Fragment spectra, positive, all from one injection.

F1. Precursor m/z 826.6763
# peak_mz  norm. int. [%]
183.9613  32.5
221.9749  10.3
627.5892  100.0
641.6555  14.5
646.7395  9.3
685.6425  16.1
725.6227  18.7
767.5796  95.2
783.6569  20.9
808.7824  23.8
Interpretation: Tentative composition C48H92NO9+. A better scan would help confirm this. tR 60.3 min.

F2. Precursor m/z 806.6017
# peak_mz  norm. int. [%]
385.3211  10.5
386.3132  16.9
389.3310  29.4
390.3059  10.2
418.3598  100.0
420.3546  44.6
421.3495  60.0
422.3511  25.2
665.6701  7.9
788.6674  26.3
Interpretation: Tentative composition C47H85NO7P+. A better scan would help confirm this. tR 60.5 min.

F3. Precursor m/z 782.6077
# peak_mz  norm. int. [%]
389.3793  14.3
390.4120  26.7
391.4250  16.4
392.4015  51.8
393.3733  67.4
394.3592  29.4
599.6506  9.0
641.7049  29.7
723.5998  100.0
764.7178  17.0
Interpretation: Tentative composition C45H85NO7P+. A better scan would help confirm this. tR 60.2 min.

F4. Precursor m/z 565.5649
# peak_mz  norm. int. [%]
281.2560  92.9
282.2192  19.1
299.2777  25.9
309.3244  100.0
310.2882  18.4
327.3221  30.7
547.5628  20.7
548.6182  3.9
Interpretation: The ion is C36H73N2O2+. A better scan would help confirm this. tR 60.4 min.

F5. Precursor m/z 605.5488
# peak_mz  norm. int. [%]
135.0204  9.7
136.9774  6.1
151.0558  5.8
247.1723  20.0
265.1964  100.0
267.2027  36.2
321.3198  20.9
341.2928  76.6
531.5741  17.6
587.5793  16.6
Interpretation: The ion is C39H73O4+. A better scan would help confirm this. tR 59.8 min.

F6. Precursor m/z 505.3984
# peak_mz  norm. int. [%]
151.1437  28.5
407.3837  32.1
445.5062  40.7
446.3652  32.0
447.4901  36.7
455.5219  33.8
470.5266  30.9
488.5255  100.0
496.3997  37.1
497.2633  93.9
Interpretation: Tentative composition C30H53N2O4+. A better scan would help confirm this. tR 60.0 min.

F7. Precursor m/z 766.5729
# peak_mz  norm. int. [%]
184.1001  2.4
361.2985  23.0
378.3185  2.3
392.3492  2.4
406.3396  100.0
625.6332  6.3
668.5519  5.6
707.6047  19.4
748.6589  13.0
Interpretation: Tentative composition C44H81NO7P+. A better scan would help confirm this. tR 60.1 min.

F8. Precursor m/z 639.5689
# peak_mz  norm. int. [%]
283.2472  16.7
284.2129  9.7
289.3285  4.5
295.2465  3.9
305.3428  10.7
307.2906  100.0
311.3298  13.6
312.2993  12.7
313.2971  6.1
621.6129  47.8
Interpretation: Tentative composition C43H75O3+. A better scan would help confirm this. Much of the strong signal is not assigned to this ion. tR 60.4 min.

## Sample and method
Source: Homo sapiens
Mass spectrometer: LTQ Orbitrap Velos
Treatment: icMERS-CoV infection
Time: 0 hours
Method: lipidomics, positive mode
Material: Calu-3 2B4 cells
Data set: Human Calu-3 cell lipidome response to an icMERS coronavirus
